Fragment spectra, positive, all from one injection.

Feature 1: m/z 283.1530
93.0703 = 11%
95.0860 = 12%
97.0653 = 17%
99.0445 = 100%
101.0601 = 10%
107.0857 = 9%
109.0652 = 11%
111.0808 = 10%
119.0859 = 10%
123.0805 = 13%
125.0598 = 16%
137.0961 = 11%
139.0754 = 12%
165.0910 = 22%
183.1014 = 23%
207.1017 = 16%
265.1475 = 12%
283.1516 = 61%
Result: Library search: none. Tentative formulas, best first: C15H23O5+ (92% of fragment height). Mass differences fit C6H10O4 to 137.0961. Small ions: 125.0598 C7H9O2+, 119.0859 C9H11+, 111.0808 C7H11O+, 109.0652 C7H9O+, 107.0857 C8H11+, 101.0601 C5H9O2+, 99.0445 C5H7O2+, 97.0653 C6H9O+, 95.0860 C7H11+, 93.0703 C7H9+. Observed at 2.7 min.

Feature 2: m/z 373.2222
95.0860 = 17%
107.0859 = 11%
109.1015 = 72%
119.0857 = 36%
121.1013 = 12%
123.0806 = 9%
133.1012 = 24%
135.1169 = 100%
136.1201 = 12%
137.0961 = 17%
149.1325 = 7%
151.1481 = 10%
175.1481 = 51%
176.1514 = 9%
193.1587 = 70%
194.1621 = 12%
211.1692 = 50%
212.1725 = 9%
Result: C19H33O7+; most likely C19H32O7 as [M+H]+. No structure assigned. (p = 0.98). Observed at 2.6 min.
Peak formulas, by exact mass: 95.0860 = C7H11+; 107.0859 = C8H11+; 109.1015 = C8H13+; 119.0857 = C9H11+; 133.1012 = C10H13+; 135.1169 = C10H15+; 137.0961 = C9H13O+; 149.1325 = C11H17+; 151.1481 = C11H19+; 175.1481 = C13H19+; 193.1587 = C13H21O+; 211.1692 = C13H23O2+
Chance of each structure for C19H32O7 [M+H]+: CC1=CC(=O)CC(C)(C)C1CCC(C)OC1OC(CO)C(O)C(O)C1O 0.12; not listed 0.88

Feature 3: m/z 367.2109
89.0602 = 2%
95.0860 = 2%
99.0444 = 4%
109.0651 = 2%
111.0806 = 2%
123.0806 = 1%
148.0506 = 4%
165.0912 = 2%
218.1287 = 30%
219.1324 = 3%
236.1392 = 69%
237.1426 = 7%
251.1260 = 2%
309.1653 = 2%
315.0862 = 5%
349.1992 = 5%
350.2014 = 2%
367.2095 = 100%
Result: C18H32NaO6+; most likely C18H32O6 as [M+Na]+. No structure assigned. This scan alone may not settle the call. (p = 0.79). Observed at 2.7 min.
Peak formulas, by exact mass: 99.0444 = C5H7O2+; 349.1992 = C18H30NaO5+ (H2O lost); 367.2095 = precursor
Chance of each structure for C18H32O6 [M+Na]+: delta14-9-PhytoF, CCC(O)C=CC(O)C1CC(O)C(CCCCCCCC(=O)O)O1 0.10; delta10-13-PhytoF, CCC1OC(C(O)C=CC(O)CCCCCCCC(=O)O)CC1O 0.04; delta14-10-PhytoF, CCC(O)C=CC1OC(C(O)CCCCCCCC(=O)O)CC1O 0.04; FA 18:2+4O, CCC(O)C1CC(O)C(C=CC(O)CCCCCCCC(=O)O)O1 0.04; CCC(O)C1CC(O)C(CC=CCC(O)CCCCCC(=O)O)O1 0.03; not listed 0.75

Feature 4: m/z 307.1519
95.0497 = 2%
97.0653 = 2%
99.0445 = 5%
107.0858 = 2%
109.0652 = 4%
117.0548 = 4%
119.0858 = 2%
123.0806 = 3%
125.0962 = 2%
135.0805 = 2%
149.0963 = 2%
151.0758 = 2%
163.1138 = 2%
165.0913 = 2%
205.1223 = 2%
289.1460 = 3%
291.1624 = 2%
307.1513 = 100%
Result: C15H24NaO5+; most likely C15H24O5 as [M+Na]+. No structure assigned. (p = 0.88). Observed at 2.7 min.
Peak formulas, by exact mass: 95.0497 = C6H7O+; 97.0653 = C6H9O+; 99.0445 = C5H7O2+; 107.0858 = C8H11+; 109.0652 = C7H9O+; 117.0548 = C5H9O3+; 119.0858 = C9H11+; 149.0963 = C10H13O+; 151.0758 = C9H11O2+; 165.0913 = C10H13O2+; 205.1223 = C13H17O2+; 307.1513 = precursor

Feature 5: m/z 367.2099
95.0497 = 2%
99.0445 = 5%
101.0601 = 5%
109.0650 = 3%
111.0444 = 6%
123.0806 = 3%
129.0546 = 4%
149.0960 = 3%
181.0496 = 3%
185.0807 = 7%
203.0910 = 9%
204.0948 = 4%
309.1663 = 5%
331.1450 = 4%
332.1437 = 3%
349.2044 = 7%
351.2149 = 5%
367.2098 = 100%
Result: Tentatively delta14-9-PhytoF, CCC(O)C=CC(O)C1CC(O)C(CCCCCCCC(=O)O)O1 or a related isomer (C18H32O6, [M+Na]+). This scan alone may not settle the call. (p = 0.53). Observed at 2.6 min.
Peak formulas, by exact mass: 95.0497 = C6H7O+; 99.0445 = C5H7O2+; 101.0601 = C5H9O2+; 109.0650 = C7H9O+; 111.0444 = C6H7O2+; 129.0546 = C6H9O3+; 149.0960 = C10H13O+; 181.0496 = C9H9O4+; 185.0807 = C9H13O4+; 203.0910 = C9H15O5+; 309.1663 = C15H26NaO5+ (C3H6O lost); 367.2098 = precursor
Chance of each structure for C18H32O6 [M+Na]+: delta14-9-PhytoF, CCC(O)C=CC(O)C1CC(O)C(CCCCCCCC(=O)O)O1 0.12; delta10-13-PhytoF, CCC1OC(C(O)C=CC(O)CCCCCCCC(=O)O)CC1O 0.05; delta14-10-PhytoF, CCC(O)C=CC1OC(C(O)CCCCCCCC(=O)O)CC1O 0.05; FA 18:2+4O, CCC(O)C1CC(O)C(C=CC(O)CCCCCCCC(=O)O)O1 0.05; CCC(O)C1CC(O)C(CC=CCC(O)CCCCCC(=O)O)O1 0.04; not listed 0.69

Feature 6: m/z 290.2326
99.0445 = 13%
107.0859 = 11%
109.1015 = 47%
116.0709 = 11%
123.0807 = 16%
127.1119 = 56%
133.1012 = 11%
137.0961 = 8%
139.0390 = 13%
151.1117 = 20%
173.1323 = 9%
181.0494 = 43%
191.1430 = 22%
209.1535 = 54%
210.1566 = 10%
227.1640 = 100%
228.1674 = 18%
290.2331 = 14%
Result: C15H32NO4+; most likely C15H28O4 as [M+NH4]+. No structure assigned. (p = 0.86). Observed at 2.5 min.
Peak formulas, by exact mass: 99.0445 = C5H7O2+; 107.0859 = C8H11+; 109.1015 = C8H13+; 127.1119 = C8H15O+; 133.1012 = C10H13+; 137.0961 = C9H13O+; 151.1117 = C10H15O+; 173.1323 = C13H17+; 191.1430 = C13H19O+ (C2H13NO3 lost); 209.1535 = C13H21O2+ (C2H11NO2 lost); 227.1640 = C13H23O3+ (C2H9NO lost); 290.2331 = precursor

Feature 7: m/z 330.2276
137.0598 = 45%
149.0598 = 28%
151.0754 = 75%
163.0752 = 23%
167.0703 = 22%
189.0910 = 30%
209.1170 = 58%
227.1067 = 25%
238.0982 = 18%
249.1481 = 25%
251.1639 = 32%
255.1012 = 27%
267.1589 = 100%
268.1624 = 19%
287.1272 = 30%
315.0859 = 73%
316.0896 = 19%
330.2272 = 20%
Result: C17H32NO5+; most likely C17H28O5 as [M+NH4]+. No structure assigned. (p = 0.79). Observed at 2.8 min.
Peak formulas, by exact mass: 137.0598 = C8H9O2+; 149.0598 = C9H9O2+; 151.0754 = C9H11O2+; 163.0752 = C10H11O2+; 167.0703 = C9H11O3+; 249.1481 = C15H21O3+ (C2H11NO2 lost); 251.1639 = C15H23O3+ (C2H9NO2 lost); 267.1589 = C15H23O4+ (C2H9NO lost); 330.2272 = precursor

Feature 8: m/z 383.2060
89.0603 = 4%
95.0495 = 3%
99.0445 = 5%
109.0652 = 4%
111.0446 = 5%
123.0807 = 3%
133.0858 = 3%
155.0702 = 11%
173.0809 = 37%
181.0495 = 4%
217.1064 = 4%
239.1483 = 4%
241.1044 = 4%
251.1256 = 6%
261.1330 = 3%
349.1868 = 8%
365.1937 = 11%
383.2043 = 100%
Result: C18H32NaO7+; most likely C18H32O7 as [M+Na]+. No structure assigned. This scan alone may not settle the call. (p = 0.72). Observed at 2.5 min.
Peak formulas, by exact mass: 89.0603 = C4H9O2+; 95.0495 = C6H7O+; 99.0445 = C5H7O2+; 109.0652 = C7H9O+; 111.0446 = C6H7O2+; 133.0858 = C6H13O3+; 155.0702 = C8H11O3+; 173.0809 = C8H13O4+; 181.0495 = C9H9O4+; 217.1064 = C10H17O5+; 239.1483 = C10H23O6+; 241.1044 = C10H18NaO5+; 251.1256 = C12H20NaO4+; 261.1330 = C12H21O6+; 365.1937 = C18H30NaO6+ (H2O lost); 383.2043 = precursor

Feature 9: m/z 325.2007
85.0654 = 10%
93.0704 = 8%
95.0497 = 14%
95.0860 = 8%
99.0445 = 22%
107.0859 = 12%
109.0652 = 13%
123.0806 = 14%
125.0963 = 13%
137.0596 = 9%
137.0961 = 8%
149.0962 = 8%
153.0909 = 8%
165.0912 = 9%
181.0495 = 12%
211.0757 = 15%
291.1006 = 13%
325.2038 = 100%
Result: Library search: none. Formula: undetermined. Small ions: 149.0962 C10H13O+, 109.0652 C7H9O+, 107.0859 C8H11+, 99.0445 C5H7O2+, 95.0860 C7H11+, 95.0497 C6H7O+, 93.0704 C7H9+, 85.0654 C5H9O+. Observed at 2.8 min.

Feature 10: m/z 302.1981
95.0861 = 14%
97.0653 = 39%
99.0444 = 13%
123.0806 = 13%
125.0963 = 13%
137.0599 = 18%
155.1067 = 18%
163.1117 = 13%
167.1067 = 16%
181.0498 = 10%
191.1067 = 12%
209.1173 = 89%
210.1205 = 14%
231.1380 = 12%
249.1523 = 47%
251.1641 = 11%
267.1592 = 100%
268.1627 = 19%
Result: C15H28NO5+; most likely C15H24O5 as [M+NH4]+. No structure assigned. This scan alone may not settle the call. (p = 0.80). Observed at 2.8 min.
Peak formulas, by exact mass: 95.0861 = C7H11+; 97.0653 = C6H9O+; 99.0444 = C5H7O2+; 137.0599 = C8H9O2+; 155.1067 = C9H15O2+; 163.1117 = C11H15O+; 167.1067 = C10H15O2+; 191.1067 = C12H15O2+; 209.1173 = C12H17O3+ (C3H11NO2 lost); 231.1380 = C15H19O2+ (H9NO3 lost); 267.1592 = C15H23O4+ (H2O + NH3 lost)

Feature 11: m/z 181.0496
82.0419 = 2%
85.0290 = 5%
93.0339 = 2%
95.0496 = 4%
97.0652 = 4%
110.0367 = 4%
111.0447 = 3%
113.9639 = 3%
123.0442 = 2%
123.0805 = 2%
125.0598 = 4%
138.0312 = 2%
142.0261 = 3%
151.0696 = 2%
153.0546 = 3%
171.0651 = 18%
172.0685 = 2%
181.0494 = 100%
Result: [M+H-H2O]+ of C9H10O5; best candidate, uncertain: Syringic acid, COc1cc(C(=O)O)cc(OC)c1O. (p = 0.57). Observed at 2.6 min.
Peak formulas, by exact mass: 85.0290 = C4H5O2+ (C5H4O2 lost); 93.0339 = C6H5O+ (C3H4O3 lost); 95.0496 = C6H7O+ (C3H2O3 lost); 97.0652 = C6H9O+ (C3O3 lost); 110.0367 = C6H6O2+•; 111.0447 = C6H7O2+ (C3H2O2 lost); 123.0442 = C7H7O2+ (C2H2O2 lost); 125.0598 = C7H9O2+ (C2O2 lost); 138.0312 = C7H6O3+•; 142.0261 = C6H6O4+•; 153.0546 = C8H9O3+ (CO lost); 181.0494 = precursor
Chance of each structure for C9H10O5 [M+H-H2O]+: Syringic acid, COc1cc(C(=O)O)cc(OC)c1O 0.57; 3-Hydroxy-4,5-dimethoxybenzoic acid, COc1cc(C(=O)O)cc(O)c1OC 0.04; not listed 0.39

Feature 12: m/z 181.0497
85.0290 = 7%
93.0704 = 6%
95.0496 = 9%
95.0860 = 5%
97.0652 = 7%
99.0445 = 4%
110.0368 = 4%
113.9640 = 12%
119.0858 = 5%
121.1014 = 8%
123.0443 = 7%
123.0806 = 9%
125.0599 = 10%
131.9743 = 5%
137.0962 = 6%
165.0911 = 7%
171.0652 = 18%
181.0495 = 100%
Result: The ion is C9H9O4+. May be an in-source fragment. Observed at 2.7 min.

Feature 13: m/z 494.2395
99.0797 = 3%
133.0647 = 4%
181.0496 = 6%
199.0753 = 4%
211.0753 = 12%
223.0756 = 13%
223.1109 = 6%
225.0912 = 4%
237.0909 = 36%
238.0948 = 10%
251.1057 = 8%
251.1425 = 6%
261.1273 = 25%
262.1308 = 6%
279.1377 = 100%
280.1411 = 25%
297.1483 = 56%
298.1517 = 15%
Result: The ion is C25H36NO9+. (p = 1.00). Observed at 2.5 min.
Peak formulas, by exact mass: 181.0496 = C9H9O4+; 211.0753 = C14H11O2+; 223.0756 = C15H11O2+; 225.0912 = C15H13O2+; 237.0909 = C16H13O2+; 251.1425 = C18H19O+; 261.1273 = C19H17O+; 297.1483 = C19H21O3+

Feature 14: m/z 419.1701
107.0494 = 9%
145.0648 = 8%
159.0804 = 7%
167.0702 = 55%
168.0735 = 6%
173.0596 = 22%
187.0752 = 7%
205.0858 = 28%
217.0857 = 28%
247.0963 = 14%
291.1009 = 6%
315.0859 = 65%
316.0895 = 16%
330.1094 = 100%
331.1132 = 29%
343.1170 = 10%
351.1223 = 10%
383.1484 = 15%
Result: [M+H]+ of C22H26O8; probably syringaresinol, COc1cc(C2OCC3C(c4cc(OC)c(O)c(OC)c4)OCC23)cc(OC)c1O or a near isomer. (p = 0.80). Observed at 2.7 min.
Peak formulas, by exact mass: 107.0494 = C7H7O+; 145.0648 = C10H9O+; 159.0804 = C11H11O+; 167.0702 = C9H11O3+; 173.0596 = C11H9O2+; 187.0752 = C12H11O2+; 205.0858 = C12H13O3+; 217.0857 = C13H13O3+; 247.0963 = C14H15O4+; 291.1009 = C19H15O3+; 315.0859 = C17H15O6+; 330.1094 = C18H18O6+•; 343.1170 = C19H19O6+ (C3H8O2 lost); 351.1223 = C21H19O5+ (CH8O3 lost); 383.1484 = C22H23O6+ (2 H2O lost)
Chance of each structure for C22H26O8 [M+H]+: syringaresinol, COc1cc(C2OCC3C(c4cc(OC)c(O)c(OC)c4)OCC23)cc(OC)c1O 0.46; not listed 0.54

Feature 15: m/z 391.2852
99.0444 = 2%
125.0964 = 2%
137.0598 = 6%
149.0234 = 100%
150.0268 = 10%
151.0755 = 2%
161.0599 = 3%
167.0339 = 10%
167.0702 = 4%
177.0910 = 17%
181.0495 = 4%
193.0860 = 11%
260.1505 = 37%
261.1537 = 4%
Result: C24H39O4+; most likely C24H38O4 as [M+H]+. No structure assigned. (p = 0.85). Observed at 2.6 min.
Peak formulas, by exact mass: 137.0598 = C8H9O2+; 149.0234 = C8H5O3+; 167.0339 = C8H7O4+; 167.0702 = C9H11O3+; 177.0910 = C11H13O2+; 181.0495 = C9H9O4+; 193.0860 = C11H13O3+
Chance of each structure for C24H38O4 [M+H]+: CC(C)=CCCC(C)=CCCC(C)=CCCC(C)=CCOC(=O)CCC(=O)O 0.04; Dioctyl Phthalate, CCCCCCCCOC(=O)c1ccccc1C(=O)OCCCCCCCC 0.04; bis[(2E)-3,7-dimethylocta-2,6-dienyl] butanedioate, CC(C)=CCCC(C)=CCOC(=O)CCC(=O)OCC=C(C)CCC=C(C)C 0.03; not listed 0.89

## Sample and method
Source given for the study: environmental samples
Instrument: Q-Exactive
Preparation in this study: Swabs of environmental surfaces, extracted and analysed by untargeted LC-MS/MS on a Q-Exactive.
Material: environmental swab
Setting: human habitat
Project: MS Human Habitat Group 2
Keywords: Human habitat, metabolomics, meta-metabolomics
